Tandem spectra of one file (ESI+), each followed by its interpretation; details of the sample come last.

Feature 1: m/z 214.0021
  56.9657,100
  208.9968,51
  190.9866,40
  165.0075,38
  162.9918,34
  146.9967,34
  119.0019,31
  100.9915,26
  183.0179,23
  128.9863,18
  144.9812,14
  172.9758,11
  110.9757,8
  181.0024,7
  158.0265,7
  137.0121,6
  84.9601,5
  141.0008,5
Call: Likely calcium adduct ion: CaC6H8NO5+. Retention time: 87 s.

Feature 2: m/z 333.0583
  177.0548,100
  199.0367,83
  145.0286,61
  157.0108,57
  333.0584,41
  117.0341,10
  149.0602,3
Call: Main product ions: 199.0367 C10H8NaO3+, 177.0548 C10H9O3+. Likely feruloyl malate, COc1cc(C=CC(=O)OC(CC(=O)O)C(=O)O)ccc1O (C14H14O8, [M+Na]+). Class: Cinnamic acids and derivatives. Retention time: 87 s.
Ranked candidates for C14H14O8 [M+Na]+: feruloyl malate, COc1cc(C=CC(=O)OC(CC(=O)O)C(=O)O)ccc1O: 0.83 | other: 0.17

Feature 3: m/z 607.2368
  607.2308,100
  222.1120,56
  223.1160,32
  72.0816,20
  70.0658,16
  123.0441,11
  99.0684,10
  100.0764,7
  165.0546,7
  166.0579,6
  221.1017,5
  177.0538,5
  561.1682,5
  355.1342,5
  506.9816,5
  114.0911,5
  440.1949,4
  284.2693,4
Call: Small ions: 100.0764 C5H10NO+, 72.0816 C4H10N+, 70.0658 C4H8N+. Commonly read as 70.0658 (proline immonium), though other structures fit. Retention time: 88 s.

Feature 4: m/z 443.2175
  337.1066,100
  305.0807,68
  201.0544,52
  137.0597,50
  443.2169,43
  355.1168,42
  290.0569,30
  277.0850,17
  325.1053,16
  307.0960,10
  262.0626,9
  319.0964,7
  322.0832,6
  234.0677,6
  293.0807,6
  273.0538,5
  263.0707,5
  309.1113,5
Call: Assigned ions: 355.1168 C20H19O6+, 309.1113 C19H17O4+, 201.0544 C12H9O3+, 137.0597 C8H9O2+. Best ion formula, uncertain: C24H31N2O6+. Some main peaks are unassigned, so the spectrum may be mixed. Retention time: 88 s.

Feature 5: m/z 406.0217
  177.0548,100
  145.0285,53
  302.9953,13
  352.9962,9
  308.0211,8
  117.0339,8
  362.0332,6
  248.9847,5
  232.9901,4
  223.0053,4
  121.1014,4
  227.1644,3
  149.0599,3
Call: Tentative formulas, best first: C17H12NO9S+ (score 0.21, explains 87%). Retention time: 88 s.

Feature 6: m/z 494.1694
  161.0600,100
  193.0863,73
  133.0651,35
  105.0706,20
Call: Ion C20H32NO11S+, likely [M+NH4]+ of C20H28O11S; structure open. Another ion of the same compound would help confirm this. Retention time: 91 s.

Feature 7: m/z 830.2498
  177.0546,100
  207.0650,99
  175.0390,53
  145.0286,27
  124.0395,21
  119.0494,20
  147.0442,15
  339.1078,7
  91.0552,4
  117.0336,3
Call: Fragment formulas: 207.0650 C11H11O4+, 177.0546 C10H9O3+. Best ion formula, uncertain: C39H44NO19+. Retention time: 93 s.

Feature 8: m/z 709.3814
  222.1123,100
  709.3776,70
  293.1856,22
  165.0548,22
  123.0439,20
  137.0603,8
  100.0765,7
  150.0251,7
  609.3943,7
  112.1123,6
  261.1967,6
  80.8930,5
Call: Peaks explained: 293.1856 C16H25N2O3+, 222.1123 C12H16NO3+, 165.0548 C9H9O3+. Ion C38H53N4O9+, likely [M+H]+ of C38H52N4O9; structure open. Retention time: 93 s.

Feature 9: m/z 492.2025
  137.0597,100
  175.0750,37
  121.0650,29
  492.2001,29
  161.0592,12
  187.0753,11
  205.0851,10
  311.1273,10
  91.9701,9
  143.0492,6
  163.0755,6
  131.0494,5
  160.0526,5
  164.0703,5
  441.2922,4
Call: Assigned ions: 175.0750 C11H11O2+, 161.0592 C10H9O2+, 137.0597 C8H9O2+, 121.0650 C8H9O+. Best ion formula, uncertain: C28H30NO7+. Retention time: 96 s.

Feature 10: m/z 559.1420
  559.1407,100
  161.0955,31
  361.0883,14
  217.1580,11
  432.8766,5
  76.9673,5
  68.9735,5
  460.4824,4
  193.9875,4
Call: Ion C25H28NaO13+, likely [M+Na]+ of C25H28O13; structure open. A better scan would help confirm this. Retention time: 97 s.
Ranked candidates for C25H28O13 [M+Na]+: COc1cc(C=CC(=O)OCC2OC(Oc3c(OC)cc(C(=O)O)cc3OC)C(O)C(O)C2O)ccc1O (in silico): 0.07 | COc1cc(C(=O)OCC2OC3c4c(cc(OC)c(OC)c4OC)C(=O)OC3C(O)C2O)cc(OC)c1O: 0.07 | COc1cc(C(=O)OCC2OC(Oc3ccc(O)c4c3C(O)CCC4=O)C(O)C(O)C2O)cc(OC)c1O: 0.06 | other: 0.80

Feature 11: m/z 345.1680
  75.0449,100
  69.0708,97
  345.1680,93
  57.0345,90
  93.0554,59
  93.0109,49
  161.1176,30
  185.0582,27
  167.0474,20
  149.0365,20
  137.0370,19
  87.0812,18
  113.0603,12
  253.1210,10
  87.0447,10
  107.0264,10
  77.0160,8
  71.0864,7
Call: Tentative formulas, best first: C13H30O8P+ (score 0.13, explains 100%). Small ions: 93.0554 C3H9O3+, 87.0812 C5H11O+, 75.0449 C3H7O2+, 69.0708 C5H9+, 57.0345 C3H5O+. Retention time: 105 s.

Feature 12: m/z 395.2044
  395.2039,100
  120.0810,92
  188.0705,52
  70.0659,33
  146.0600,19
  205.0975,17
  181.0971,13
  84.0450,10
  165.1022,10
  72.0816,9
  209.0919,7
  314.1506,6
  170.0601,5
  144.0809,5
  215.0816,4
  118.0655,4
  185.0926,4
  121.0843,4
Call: Small ions: 144.0809 C10H10N+, 120.0810 C8H10N+, 84.0450 C4H6NO+, 72.0816 C4H10N+, 70.0659 C4H8N+. Commonly read as 120.0810 (phenylalanine immonium), 70.0659 (proline immonium), though other structures fit. Retention time: 106 s.

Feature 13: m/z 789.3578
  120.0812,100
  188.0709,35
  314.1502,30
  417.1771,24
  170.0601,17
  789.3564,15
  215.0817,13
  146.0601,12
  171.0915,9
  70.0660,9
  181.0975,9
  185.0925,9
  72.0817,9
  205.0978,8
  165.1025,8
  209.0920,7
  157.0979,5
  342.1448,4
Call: Small ions: 171.0915 C11H11N2+, 120.0812 C8H10N+, 72.0817 C4H10N+, 70.0660 C4H8N+. Commonly read as 120.0812 (phenylalanine immonium), though other structures fit. Retention time: 107 s.

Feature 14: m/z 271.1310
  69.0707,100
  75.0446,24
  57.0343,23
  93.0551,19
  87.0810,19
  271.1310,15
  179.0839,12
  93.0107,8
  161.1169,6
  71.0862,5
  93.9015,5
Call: Tentative formulas, best first: C10H24O6P+ (score 0.47, explains 95%). Small ions: 93.0551 C3H9O3+, 87.0810 C5H11O+, 75.0446 C3H7O2+, 69.0707 C5H9+, 57.0343 C3H5O+. Retention time: 107 s.

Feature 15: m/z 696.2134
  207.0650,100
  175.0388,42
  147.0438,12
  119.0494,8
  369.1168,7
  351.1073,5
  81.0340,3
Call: Fragment formulas: 369.1168 C17H21O9+, 351.1073 C17H19O8+, 207.0650 C11H11O4+, 175.0388 C10H7O3+, 147.0438 C9H7O2+, 119.0494 C8H7O+. Best ion formula, uncertain: C31H38NO17+. Retention time: 110 s.

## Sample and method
Source: Solanum tuberosum
Acquired on: Orbitrap
Study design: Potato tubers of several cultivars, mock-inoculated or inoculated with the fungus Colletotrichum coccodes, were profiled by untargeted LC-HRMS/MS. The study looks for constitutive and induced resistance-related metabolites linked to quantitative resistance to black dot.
Extract: methanol with 1% acetic acid
Material: tuber skin (periderm)
